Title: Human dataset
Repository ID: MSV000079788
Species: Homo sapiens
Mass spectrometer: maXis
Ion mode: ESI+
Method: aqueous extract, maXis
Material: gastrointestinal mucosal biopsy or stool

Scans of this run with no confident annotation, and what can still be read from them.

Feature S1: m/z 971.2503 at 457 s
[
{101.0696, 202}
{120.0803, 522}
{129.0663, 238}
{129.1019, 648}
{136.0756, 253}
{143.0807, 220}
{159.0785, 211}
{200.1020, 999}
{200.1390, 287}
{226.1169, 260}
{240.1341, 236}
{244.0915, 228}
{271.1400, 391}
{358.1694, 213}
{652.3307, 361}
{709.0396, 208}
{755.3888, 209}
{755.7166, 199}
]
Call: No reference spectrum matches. No confident formula. Low-mass fragments fit 101.0696 C4H9N2O+.

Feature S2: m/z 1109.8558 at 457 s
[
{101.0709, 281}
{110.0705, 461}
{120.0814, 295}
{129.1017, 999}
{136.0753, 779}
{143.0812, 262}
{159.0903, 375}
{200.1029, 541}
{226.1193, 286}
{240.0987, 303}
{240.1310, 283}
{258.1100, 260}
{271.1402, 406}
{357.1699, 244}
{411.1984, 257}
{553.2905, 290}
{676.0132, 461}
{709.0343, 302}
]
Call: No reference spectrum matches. No confident formula. Low-mass fragments fit 101.0709 C4H9N2O+.

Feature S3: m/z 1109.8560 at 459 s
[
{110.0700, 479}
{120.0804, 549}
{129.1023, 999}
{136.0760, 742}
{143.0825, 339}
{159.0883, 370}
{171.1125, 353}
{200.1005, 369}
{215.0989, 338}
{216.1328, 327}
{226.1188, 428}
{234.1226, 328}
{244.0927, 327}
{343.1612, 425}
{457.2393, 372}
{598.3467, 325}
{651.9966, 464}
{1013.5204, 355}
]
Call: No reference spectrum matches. No confident formula. Low-mass fragments fit 136.0760 C8H10NO+.

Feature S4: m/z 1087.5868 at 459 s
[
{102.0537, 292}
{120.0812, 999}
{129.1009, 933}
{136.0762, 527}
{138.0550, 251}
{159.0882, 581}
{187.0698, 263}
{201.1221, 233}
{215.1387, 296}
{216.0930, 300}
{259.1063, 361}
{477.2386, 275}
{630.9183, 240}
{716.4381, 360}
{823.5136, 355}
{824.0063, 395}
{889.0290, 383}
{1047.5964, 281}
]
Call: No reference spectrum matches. No confident formula. Low-mass fragments fit 136.0762 C8H10NO+, 102.0537 C4H8NO2+.

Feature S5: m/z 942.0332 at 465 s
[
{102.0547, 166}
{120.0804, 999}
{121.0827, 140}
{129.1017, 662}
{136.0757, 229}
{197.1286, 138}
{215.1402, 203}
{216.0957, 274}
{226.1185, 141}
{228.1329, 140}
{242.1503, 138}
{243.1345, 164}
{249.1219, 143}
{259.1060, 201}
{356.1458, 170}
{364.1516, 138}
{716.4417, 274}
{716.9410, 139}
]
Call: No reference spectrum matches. No confident formula. Low-mass fragments fit 102.0547 C4H8NO2+.

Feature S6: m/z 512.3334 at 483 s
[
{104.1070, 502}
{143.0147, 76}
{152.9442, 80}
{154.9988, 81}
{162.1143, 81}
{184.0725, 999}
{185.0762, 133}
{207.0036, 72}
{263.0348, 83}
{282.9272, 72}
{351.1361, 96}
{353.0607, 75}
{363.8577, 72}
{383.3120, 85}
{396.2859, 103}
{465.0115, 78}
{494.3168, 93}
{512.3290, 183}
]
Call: Tentative composition C24H51NO8P+. Class: Glycerophospholipids. Confidence 0.80.
Peak formulas, by exact mass: 104.1070 = C5H14NO+ | 184.0725 = C5H15NO4P+ | 207.0036 = C6H8O6P+ | 383.3120 = C23H43O4+ | 396.2859 = C19H43NO5P+ | 512.3290 = C24H51NO8P+ (precursor)

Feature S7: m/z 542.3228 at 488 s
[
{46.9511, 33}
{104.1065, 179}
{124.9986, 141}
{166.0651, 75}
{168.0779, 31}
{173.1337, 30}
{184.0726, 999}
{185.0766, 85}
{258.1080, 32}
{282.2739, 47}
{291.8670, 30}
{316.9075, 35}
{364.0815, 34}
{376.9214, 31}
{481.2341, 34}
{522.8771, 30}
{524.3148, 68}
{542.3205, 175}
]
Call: Likely the lipid LPC 20:5 (C28H48NO7P, [M+H]+). Confidence 0.78.
Peak formulas, by exact mass: 104.1065 = C5H14NO+ | 124.9986 = C2H6O4P+ | 166.0651 = C12H8N+ | 184.0726 = C5H15NO4P+ | 524.3148 = C28H47NO6P+ | 542.3205 = C28H49NO7P+ (precursor)

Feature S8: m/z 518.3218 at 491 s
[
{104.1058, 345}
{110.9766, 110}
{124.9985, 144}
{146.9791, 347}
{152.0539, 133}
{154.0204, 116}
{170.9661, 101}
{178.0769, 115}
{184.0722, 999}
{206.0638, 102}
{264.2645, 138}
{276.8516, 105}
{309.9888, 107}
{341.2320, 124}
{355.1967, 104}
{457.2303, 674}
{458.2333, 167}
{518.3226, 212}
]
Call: Tentative composition C26H49NO7P+.

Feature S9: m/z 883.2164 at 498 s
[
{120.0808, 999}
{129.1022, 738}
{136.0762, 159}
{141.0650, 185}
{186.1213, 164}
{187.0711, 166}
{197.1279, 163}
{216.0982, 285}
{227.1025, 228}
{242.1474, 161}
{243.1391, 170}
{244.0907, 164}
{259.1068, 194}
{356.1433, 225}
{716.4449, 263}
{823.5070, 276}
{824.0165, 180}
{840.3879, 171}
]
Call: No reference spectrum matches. No confident formula. Low-mass fragments fit 136.0762 C8H10NO+.

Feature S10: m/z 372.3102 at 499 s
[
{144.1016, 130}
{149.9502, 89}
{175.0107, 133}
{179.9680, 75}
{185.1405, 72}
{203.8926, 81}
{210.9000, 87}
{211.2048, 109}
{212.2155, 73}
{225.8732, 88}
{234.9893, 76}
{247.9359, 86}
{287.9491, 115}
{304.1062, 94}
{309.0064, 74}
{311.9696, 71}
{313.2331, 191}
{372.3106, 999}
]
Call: Tentative composition C21H42NO4+.

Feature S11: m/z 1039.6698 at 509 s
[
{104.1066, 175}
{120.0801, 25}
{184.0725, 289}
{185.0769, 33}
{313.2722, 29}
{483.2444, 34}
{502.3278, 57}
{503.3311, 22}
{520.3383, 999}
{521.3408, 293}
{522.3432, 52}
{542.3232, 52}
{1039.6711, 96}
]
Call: Tentative composition C52H101N2O14P2+. Some main peaks are unassigned, so the spectrum may be mixed.

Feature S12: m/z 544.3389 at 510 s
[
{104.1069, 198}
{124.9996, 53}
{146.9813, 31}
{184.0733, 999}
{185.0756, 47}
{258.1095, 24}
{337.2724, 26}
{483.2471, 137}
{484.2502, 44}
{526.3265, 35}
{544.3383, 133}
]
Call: Likely the lipid LPC 20:4 (C28H50NO7P, [M+H]+). Confidence 0.89.
Peak formulas, by exact mass: 104.1069 = C5H14NO+ | 124.9996 = C2H6O4P+ | 184.0733 = C5H15NO4P+ | 544.3383 = C28H51NO7P+ (precursor)

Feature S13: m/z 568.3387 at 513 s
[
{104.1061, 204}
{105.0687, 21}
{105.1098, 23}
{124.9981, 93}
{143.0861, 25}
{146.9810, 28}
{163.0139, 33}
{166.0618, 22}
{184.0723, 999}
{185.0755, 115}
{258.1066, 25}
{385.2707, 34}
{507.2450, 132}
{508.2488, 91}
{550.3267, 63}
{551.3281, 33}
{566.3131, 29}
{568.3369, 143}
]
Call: Likely the lipid LPC 22:6 (C30H50NO7P, [M+H]+). Confidence 0.81.
Peak formulas, by exact mass: 104.1061 = C5H14NO+ | 124.9981 = C2H6O4P+ | 184.0723 = C5H15NO4P+ | 550.3267 = C30H49NO6P+ | 568.3369 = C30H51NO7P+ (precursor)

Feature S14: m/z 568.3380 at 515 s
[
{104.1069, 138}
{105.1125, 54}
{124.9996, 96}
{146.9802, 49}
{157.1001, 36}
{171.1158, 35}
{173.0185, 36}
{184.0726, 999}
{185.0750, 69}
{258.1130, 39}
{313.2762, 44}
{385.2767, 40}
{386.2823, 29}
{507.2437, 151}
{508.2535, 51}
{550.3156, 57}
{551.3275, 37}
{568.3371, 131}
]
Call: Likely the lipid LPC 22:6 (C30H50NO7P, [M+H]+). Confidence 0.79.
Peak formulas, by exact mass: 104.1069 = C5H14NO+ | 124.9996 = C2H6O4P+ | 184.0726 = C5H15NO4P+ | 568.3371 = C30H51NO7P+ (precursor)

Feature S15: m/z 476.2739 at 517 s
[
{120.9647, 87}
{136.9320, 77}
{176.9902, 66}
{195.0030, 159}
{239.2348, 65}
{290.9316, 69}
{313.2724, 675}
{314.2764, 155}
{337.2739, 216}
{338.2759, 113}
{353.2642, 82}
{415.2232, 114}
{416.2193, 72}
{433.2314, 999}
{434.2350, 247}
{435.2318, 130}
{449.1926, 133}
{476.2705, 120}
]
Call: Likely the lipid LPE 16:0 (C21H44NO7P, [M+Na]+). Confidence 0.87.
Peak formulas, by exact mass: 176.9902 = C3H7NaO5P+ | 239.2348 = C16H31O+ | 313.2724 = C19H37O3+ | 353.2642 = C19H38NaO4+ | 415.2232 = C19H37NaO6P+ | 433.2314 = C19H39NaO7P+ | 476.2705 = C21H44NNaO7P+ (precursor)
